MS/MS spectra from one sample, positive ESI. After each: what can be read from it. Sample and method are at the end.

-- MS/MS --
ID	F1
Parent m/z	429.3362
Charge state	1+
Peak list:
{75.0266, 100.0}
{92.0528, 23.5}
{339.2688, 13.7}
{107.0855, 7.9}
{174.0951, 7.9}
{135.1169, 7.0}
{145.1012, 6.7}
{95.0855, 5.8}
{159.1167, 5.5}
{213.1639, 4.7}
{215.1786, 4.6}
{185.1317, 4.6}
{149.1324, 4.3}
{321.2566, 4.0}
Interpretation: Best ion formula, uncertain: C28H45O3+. Another ion of the same compound would help confirm this. Much of the strong signal is not assigned to this ion. Observed at 5.9 min.

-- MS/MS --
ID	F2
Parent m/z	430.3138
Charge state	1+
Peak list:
{75.0265, 100.0} (C3H7S+)
{430.3134, 41.9} (C27H44NOS+ precursor)
{92.0528, 26.8} (C3H10NS+)
{339.2698, 15.0}
{215.1800, 10.7} (C16H23+)
{107.0857, 9.7} (C8H11+)
{174.0954, 9.2} (C8H16NOS+)
{81.0700, 8.5} (C6H9+)
{321.2589, 8.4}
{149.1326, 4.9} (C11H17+)
{159.1174, 4.8} (C12H15+)
{161.1328, 4.5} (C12H17+)
{147.1164, 4.4} (C11H15+)
{135.1172, 4.0} (C10H15+)
Interpretation: Ion C27H44NOS+, likely [M+H-2H2O]+ of C27H47NO3S; structure open. (p = 0.81). Observed at 6.0 min.
Candidates for C27H47NO3S [M+H-2H2O]+, with the chance of each: CSCCNC(=O)CCC(C)C1CCC2C3C(O)CC4CC(O)CCC4(C)C3CCC12C 0.24 | CSCCNC(=O)CCC(C)C1CCC2C3CC(O)C4CC(O)CCC4(C)C3CCC12C (in silico) 0.11 | CSCCNC(=O)CCC(C)C1CCC2C3CCC4CC(O)CCC4(C)C3CC(O)C12C 0.04 | something else 0.61

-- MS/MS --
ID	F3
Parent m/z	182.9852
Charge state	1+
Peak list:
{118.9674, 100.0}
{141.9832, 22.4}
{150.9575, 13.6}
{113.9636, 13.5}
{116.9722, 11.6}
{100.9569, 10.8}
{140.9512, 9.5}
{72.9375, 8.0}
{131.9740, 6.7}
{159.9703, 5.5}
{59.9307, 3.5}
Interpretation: Likely inorganic or metal-containing ion. (p = 0.80). Observed at 6.0 min.

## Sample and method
Sample origin: Rattus
MS platform: Q Exactive
Preparation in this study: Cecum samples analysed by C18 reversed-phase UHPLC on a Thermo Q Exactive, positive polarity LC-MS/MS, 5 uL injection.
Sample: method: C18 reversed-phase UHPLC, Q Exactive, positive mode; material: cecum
Dataset: SEED - Rat Cecum
